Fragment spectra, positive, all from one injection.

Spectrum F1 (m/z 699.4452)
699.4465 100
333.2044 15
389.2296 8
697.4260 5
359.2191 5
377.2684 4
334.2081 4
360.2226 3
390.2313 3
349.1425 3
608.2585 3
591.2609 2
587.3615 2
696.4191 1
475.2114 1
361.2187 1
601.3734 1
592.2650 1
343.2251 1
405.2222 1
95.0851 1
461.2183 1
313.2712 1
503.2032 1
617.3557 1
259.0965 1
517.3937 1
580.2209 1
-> Ion formula probably C41H63O9+. RT 8.7 min.
Peaks: 699.4465 C41H63O9+ (precursor); 601.3734 C35H53O8+; 389.2296 C23H33O5+; 377.2684 C23H37O4+; 361.2187 C18H33O7+; 359.2191 C22H31O4+; 349.1425 C22H21O4+; 343.2251 C22H31O3+; 333.2044 C20H29O4+; 313.2712 C19H37O3+; 259.0965 C15H15O4+; 95.0851 C7H11+

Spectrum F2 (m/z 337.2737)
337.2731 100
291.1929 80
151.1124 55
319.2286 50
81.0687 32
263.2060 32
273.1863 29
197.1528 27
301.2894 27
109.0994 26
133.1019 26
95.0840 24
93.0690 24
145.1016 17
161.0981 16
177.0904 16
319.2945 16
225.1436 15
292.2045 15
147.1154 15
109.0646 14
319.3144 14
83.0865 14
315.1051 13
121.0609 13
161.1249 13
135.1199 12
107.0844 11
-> Ion formula probably C21H37O3+. RT 8.7 min.

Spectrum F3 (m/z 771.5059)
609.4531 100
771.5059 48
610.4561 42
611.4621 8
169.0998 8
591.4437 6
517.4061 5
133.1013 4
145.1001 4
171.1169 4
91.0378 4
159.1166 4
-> Neutral losses: C6H10O5 to 609.4531. Small ions: 169.0998 C13H13+. No confident formula. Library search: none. RT 8.7 min.

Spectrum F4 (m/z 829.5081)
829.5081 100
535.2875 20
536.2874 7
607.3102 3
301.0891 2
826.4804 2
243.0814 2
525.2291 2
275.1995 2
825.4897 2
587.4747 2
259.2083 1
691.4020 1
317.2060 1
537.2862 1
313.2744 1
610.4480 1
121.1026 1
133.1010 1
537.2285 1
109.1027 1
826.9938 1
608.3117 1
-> Ion formula probably C45H74NaO12+. This scan alone may not settle the call. RT 8.7 min.
Peaks: 829.5081 C45H74NaO12+ (precursor); 607.3102 C32H47O11+; 587.4747 C39H64NaO2+; 317.2060 C18H30NaO3+; 275.1995 C18H27O2+; 133.1010 C10H13+

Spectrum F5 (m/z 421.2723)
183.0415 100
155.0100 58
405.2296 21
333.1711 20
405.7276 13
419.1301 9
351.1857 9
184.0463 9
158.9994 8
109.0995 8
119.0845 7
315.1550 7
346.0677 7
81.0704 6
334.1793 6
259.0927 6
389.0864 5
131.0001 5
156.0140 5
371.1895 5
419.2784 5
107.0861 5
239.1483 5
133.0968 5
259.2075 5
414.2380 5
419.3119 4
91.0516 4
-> Ion formula probably C21H42O6P+. This scan alone may not settle the call. RT 8.7 min.
Peaks: 183.0415 C5H12O5P+; 155.0100 C3H8O5P+; 119.0845 C9H11+; 81.0704 C6H9+
Chance of each structure for C21H41O6P [M+H]+: CCCCCCCCCCCCCCCC(=O)OC=CCOP(=O)(O)OCC (0.15); CCCCCCCC=CCCCCCCCCC1OCC(COP(=O)(O)O)O1 (0.09); CPA(18:0/0:0), CCCCCCCCCCCCCCCCCC(=O)OCC1COP(=O)(O)O1 (0.08); CCCCCCCCC=CCCCCCCCC1OCC(COP(=O)(O)O)O1 (0.05); something else (0.63)

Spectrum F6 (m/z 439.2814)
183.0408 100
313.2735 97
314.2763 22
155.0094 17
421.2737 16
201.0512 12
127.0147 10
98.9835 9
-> [M+H]+ of C21H43O7P; a weak lead is CCCCCCCCCCCCCCCC(=O)OCC(O)COP(=O)(O)OCC or something close to it. Class: Glycerophospholipids. RT 8.8 min.
Peaks: 313.2735 C19H37O3+; 201.0512 C5H14O6P+; 183.0408 C5H12O5P+; 155.0094 C3H8O5P+; 127.0147 C2H8O4P+; 98.9835 H4O4P+
Chance of each structure for C21H43O7P [M+H]+: CCCCCCCCCCCCCCCC(=O)OCC(O)COP(=O)(O)OCC (0.67); CCCCCCCCCCCCCCCC(=O)OCC(O)COP(=O)(OC)OC (0.07); something else (0.26)

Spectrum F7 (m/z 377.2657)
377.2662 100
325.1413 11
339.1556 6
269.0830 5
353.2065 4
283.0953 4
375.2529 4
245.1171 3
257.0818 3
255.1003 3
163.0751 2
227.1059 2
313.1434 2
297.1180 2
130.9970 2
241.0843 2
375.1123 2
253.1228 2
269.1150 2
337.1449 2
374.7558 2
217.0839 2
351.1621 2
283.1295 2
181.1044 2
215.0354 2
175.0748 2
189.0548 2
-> The ion is C21H38NaO4+. This ion alone may not settle the call. RT 8.8 min.

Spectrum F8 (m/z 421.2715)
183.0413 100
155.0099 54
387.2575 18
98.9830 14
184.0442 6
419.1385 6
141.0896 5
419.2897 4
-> Ion formula probably C21H42O6P+. This scan alone may not settle the call. RT 8.8 min.
Peaks: 183.0413 C5H12O5P+; 155.0099 C3H8O5P+; 141.0896 C8H13O2+; 98.9830 H4O4P+
Chance of each structure for C21H41O6P [M+H]+: CCCCCCCCCCCCCCCC(=O)OC=CCOP(=O)(O)OCC (0.15); CCCCCCCC=CCCCCCCCCC1OCC(COP(=O)(O)O)O1 (0.09); CPA(18:0/0:0), CCCCCCCCCCCCCCCCCC(=O)OCC1COP(=O)(O)O1 (0.08); CCCCCCCCC=CCCCCCCCC1OCC(COP(=O)(O)O)O1 (0.05); something else (0.63)

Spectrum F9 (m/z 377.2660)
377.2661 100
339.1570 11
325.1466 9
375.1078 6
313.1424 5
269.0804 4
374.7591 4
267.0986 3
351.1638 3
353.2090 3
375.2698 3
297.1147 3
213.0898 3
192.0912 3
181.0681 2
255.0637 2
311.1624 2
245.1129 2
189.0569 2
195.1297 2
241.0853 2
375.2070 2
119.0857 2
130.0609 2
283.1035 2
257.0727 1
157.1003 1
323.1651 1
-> The ion is C21H38NaO4+. This ion alone may not settle the call. RT 8.8 min.

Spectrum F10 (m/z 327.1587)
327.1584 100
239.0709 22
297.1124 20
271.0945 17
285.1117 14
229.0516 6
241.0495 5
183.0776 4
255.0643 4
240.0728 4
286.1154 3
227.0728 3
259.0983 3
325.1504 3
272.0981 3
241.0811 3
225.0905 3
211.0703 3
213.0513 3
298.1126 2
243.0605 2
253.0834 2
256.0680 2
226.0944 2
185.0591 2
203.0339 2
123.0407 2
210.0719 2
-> The ion is C20H23O4+. This scan alone may not settle the call. RT 8.8 min.

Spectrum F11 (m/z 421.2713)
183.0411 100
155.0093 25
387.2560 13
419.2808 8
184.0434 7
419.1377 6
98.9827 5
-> Ion formula probably C21H42O6P+. This scan alone may not settle the call. RT 8.8 min.
Peaks: 183.0411 C5H12O5P+; 155.0093 C3H8O5P+
Chance of each structure for C21H41O6P [M+H]+: CCCCCCCCCCCCCCCC(=O)OC=CCOP(=O)(O)OCC (0.15); CCCCCCCC=CCCCCCCCCC1OCC(COP(=O)(O)O)O1 (0.09); CPA(18:0/0:0), CCCCCCCCCCCCCCCCCC(=O)OCC1COP(=O)(O)O1 (0.08); CCCCCCCCC=CCCCCCCCC1OCC(COP(=O)(O)O)O1 (0.05); something else (0.63)

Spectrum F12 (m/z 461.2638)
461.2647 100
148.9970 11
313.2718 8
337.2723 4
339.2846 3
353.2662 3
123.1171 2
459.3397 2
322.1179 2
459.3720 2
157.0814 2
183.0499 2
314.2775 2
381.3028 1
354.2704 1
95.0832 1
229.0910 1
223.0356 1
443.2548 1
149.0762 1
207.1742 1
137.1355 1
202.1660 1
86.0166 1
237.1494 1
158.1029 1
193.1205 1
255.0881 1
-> Ion formula probably C21H43NaO7P+. This scan alone may not settle the call. RT 8.8 min.
Peaks: 461.2647 C21H43NaO7P+ (precursor); 339.2846 C19H40NaO3+; 313.2718 C19H37O3+; 207.1742 C14H23O+; 193.1205 C12H17O2+; 148.9970 C2H7NaO4P+; 123.1171 C9H15+

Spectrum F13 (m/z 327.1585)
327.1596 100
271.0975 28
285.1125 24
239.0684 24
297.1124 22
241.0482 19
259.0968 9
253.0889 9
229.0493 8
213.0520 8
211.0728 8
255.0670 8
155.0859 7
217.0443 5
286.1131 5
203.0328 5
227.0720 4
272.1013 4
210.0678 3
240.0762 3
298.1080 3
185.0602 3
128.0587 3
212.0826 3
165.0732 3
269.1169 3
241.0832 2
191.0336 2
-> The ion is C20H23O4+. This scan alone may not settle the call. RT 8.8 min.

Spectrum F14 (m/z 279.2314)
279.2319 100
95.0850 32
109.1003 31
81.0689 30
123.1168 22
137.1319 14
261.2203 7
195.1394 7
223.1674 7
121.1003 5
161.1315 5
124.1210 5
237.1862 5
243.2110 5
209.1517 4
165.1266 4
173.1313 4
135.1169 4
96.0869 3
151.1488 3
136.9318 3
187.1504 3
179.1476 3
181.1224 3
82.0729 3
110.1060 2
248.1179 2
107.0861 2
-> Probably FA 18:3, C18H30O2, as [M+H]+. RT 8.8 min.
Peaks: 279.2319 C18H31O2+ (precursor); 261.2203 C18H29O+; 223.1674 C14H23O2+; 209.1517 C13H21O2+; 181.1224 C11H17O2+; 165.1266 C11H17O+; 161.1315 C12H17+; 137.1319 C10H17+; 135.1169 C10H15+; 123.1168 C9H15+; 121.1003 C9H13+; 109.1003 C8H13+; 95.0850 C7H11+; 81.0689 C6H9+

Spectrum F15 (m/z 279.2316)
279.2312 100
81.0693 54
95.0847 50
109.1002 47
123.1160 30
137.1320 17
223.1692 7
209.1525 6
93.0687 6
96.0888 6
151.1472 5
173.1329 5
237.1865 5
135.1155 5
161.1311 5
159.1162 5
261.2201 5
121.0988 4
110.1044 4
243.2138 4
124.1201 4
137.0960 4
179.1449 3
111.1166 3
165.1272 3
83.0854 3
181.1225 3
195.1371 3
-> Probably FA 18:3, C18H30O2, as [M+H]+. RT 8.8 min.
Peaks: 279.2312 C18H31O2+ (precursor); 261.2201 C18H29O+; 223.1692 C14H23O2+; 209.1525 C13H21O2+; 195.1371 C12H19O2+; 181.1225 C11H17O2+; 165.1272 C11H17O+; 161.1311 C12H17+; 151.1472 C11H19+; 137.1320 C10H17+; 137.0960 C9H13O+; 135.1155 C10H15+; 123.1160 C9H15+; 111.1166 C8H15+; 109.1002 C8H13+; 95.0847 C7H11+; 93.0687 C7H9+; 83.0854 C6H11+; 81.0693 C6H9+

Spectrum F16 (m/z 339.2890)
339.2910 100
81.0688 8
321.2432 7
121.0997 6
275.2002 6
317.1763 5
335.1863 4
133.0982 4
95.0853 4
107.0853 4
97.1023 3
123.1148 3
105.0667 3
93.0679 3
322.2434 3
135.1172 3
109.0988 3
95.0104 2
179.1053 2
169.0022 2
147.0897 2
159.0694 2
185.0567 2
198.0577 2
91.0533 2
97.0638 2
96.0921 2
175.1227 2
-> Small ions: 107.0853 C8H11+, 95.0853 C7H11+, 91.0533 C7H7+, 81.0688 C6H9+. Possible markers: 91.0533 (benzyl or tropylium). No confident formula. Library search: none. RT 8.9 min.

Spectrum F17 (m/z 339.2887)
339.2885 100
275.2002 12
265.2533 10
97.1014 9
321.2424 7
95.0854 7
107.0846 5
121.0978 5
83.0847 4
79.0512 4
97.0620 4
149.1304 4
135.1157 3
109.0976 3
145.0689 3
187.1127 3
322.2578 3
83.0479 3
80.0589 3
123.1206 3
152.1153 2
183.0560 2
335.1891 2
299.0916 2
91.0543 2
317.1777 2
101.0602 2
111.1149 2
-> The ion is C21H39O3+. RT 8.9 min.

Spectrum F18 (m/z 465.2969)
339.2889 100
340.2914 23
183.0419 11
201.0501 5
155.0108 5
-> Likely formula C23H45O7P ([M+H]+, ion C23H46O7P+). This ion alone may not settle the call. RT 8.9 min.
Peaks: 339.2889 C21H39O3+; 183.0419 C5H12O5P+

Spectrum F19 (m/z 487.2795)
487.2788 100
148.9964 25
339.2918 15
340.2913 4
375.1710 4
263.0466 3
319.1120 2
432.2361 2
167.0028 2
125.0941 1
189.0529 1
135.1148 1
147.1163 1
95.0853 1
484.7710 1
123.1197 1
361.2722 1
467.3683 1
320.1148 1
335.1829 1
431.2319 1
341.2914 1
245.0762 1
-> The ion is C23H45NaO7P+. This scan alone may not settle the call. RT 8.9 min.

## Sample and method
Organism or sample type: Citrus sinensis
MS platform: maXis 4G
Preparation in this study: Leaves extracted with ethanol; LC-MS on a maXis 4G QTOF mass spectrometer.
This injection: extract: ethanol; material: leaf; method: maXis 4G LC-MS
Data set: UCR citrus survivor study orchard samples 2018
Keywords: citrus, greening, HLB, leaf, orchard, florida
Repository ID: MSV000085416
